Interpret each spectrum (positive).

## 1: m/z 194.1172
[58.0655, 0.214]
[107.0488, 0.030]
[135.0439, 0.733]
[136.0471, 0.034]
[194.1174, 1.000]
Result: Tentatively (4-carboxyphenyl)methyl-trimethylazanium, C[N+](C)(C)Cc1ccc(C(=O)O)cc1 or a related isomer (C11H16NO2, [M]+). Estimated probability 0.52. Retention 0.0 min.
Possible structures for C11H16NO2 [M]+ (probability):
35% (4-carboxyphenyl)methyl-trimethylazanium, C[N+](C)(C)Cc1ccc(C(=O)O)cc1
6% (3-carboxyphenyl)methyl-trimethylazanium, C[N+](C)(C)Cc1cccc(C(=O)O)c1
59% other
Peak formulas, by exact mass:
194.1174 precursor
135.0439 C8H7O2+
107.0488 C7H7O+
58.0655 C3H8N+

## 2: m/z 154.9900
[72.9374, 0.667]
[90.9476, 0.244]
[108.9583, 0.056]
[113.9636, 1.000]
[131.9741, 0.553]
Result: Likely inorganic or metal-containing ion. Estimated probability 0.80. Retention 0.0 min.

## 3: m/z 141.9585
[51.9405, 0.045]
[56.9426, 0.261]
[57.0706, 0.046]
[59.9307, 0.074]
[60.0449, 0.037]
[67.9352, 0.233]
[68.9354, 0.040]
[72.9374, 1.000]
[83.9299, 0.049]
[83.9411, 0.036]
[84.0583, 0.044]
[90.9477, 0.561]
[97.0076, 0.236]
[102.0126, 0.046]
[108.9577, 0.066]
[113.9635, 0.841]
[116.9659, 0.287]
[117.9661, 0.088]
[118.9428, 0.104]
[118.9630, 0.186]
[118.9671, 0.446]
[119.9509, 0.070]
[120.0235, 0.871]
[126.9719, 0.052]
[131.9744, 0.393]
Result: Likely inorganic or metal-containing ion. Estimated probability 0.80. Retention 0.1 min.

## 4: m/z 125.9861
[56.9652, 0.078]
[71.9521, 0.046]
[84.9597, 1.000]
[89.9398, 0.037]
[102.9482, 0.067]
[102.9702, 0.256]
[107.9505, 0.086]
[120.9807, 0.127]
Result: Likely inorganic or metal-containing ion. Estimated probability 0.80. Retention 0.1 min.

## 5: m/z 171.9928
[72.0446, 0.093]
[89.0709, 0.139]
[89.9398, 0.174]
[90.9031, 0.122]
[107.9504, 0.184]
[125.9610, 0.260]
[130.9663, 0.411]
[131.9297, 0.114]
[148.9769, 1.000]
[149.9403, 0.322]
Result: Likely inorganic or metal-containing ion. Estimated probability 0.80. Retention 0.1 min.

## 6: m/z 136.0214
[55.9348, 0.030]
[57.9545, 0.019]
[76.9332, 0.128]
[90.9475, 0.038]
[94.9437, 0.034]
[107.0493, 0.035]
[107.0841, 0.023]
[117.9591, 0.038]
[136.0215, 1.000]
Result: Likely inorganic or metal-containing ion. Estimated probability 0.80. Retention 0.1 min.

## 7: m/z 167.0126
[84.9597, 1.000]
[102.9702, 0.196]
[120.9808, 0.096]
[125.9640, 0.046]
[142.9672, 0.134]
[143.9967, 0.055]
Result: Likely inorganic or metal-containing ion. Estimated probability 0.80. Retention 0.1 min.

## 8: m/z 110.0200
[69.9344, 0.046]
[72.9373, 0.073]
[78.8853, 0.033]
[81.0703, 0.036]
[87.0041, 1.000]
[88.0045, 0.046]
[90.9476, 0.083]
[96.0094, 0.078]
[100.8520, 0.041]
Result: Likely magnesium adduct ion: MgC2H4N3O+. A better scan would help confirm this. Estimated probability 0.90. Retention 0.2 min.

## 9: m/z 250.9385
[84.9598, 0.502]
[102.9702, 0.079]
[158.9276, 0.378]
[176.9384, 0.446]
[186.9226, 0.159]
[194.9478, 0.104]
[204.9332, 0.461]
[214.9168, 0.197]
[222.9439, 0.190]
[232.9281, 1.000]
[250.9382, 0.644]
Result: Likely inorganic or metal-containing ion. Estimated probability 0.80. Retention 0.2 min.

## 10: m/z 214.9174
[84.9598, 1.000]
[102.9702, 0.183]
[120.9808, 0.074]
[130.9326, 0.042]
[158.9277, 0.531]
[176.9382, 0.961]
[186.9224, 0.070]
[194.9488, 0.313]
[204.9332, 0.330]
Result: Likely inorganic or metal-containing ion. Estimated probability 0.80. Retention 0.2 min.

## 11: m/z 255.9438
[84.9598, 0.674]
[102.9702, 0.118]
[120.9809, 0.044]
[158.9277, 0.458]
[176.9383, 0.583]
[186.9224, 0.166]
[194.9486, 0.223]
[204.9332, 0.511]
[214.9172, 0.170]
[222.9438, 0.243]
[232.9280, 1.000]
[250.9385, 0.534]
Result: Likely inorganic or metal-containing ion. Estimated probability 0.80. Retention 0.2 min.

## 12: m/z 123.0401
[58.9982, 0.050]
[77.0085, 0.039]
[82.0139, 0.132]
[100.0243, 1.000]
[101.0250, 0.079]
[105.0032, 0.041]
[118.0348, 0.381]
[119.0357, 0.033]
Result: Likely magnesium adduct ion: MgC4H7N2O+. Estimated probability 0.89. Retention 0.2 min.

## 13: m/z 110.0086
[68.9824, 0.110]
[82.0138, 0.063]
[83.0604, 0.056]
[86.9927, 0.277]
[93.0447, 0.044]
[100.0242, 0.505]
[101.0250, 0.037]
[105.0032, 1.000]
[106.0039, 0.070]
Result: Likely magnesium adduct ion: MgC3H4NO2+. Estimated probability 0.96. Retention 0.2 min.

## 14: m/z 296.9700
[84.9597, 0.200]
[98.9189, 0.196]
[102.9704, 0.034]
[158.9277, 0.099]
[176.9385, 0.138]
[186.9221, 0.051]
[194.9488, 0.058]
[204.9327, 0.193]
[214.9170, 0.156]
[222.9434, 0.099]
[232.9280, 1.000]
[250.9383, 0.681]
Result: Likely inorganic or metal-containing ion. Estimated probability 0.80. Retention 0.2 min.

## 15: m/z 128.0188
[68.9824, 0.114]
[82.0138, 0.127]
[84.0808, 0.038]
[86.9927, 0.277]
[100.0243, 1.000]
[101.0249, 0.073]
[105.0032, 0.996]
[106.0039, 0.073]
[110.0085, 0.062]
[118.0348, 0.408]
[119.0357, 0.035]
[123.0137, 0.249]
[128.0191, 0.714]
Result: Likely magnesium adduct ion: MgC3H6NO3+. Estimated probability 0.73. Retention 0.2 min.

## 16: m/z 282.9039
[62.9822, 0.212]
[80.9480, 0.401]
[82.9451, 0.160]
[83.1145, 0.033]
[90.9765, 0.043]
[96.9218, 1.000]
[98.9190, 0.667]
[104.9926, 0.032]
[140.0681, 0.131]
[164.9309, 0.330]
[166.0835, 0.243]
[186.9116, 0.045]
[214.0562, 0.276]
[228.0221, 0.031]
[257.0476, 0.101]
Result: Likely inorganic or metal-containing ion. Estimated probability 0.80. Retention 0.2 min.

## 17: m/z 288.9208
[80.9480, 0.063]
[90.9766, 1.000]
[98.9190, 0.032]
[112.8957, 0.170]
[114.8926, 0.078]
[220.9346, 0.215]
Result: Likely inorganic or metal-containing ion. Estimated probability 0.80. Retention 0.2 min.

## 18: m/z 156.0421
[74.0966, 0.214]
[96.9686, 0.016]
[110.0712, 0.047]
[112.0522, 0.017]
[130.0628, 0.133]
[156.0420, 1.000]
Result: Likely inorganic or metal-containing ion. A better scan would help confirm this. Estimated probability 0.78. Retention 0.2 min.

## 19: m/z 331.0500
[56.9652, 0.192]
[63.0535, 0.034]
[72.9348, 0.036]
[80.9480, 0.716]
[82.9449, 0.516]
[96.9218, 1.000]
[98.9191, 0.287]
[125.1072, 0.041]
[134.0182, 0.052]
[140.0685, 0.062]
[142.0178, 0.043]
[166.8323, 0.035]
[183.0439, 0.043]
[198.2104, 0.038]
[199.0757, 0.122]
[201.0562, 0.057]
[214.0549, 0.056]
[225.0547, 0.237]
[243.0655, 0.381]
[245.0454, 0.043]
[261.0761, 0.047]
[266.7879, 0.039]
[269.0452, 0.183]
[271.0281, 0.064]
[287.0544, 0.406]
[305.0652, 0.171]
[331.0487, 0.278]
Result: Likely calcium adduct ion: CaC15H15O6+. A better scan would help confirm this. Estimated probability 0.52. Retention 0.3 min.

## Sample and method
Sample origin: Homo sapiens
Acquired on: Q Exactive
Method: C18 positive mode Q Exactive
Time: Visit2
Material: blood plasma
Clinical group: sleep deprivation
Extract: methanol-water (4:1)
Sampling clock time: 23:15
Title: ONR Primary - Human-Plasma
Accession: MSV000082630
